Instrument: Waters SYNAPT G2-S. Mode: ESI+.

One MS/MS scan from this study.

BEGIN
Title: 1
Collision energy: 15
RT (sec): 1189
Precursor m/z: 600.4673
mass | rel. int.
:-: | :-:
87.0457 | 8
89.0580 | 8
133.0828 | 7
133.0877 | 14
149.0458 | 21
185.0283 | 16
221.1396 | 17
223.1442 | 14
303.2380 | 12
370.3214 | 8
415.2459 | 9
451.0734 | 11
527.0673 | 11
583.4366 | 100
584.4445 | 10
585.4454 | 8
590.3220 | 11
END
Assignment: Tentative composition C30H66NO10+. This scan alone may not settle the call. Confidence 0.78.
Peak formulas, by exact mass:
- 583.4366 C30H63O10+ loss of NH3
- 185.0283 C4H9O8+
- 89.0580 C4H9O2+
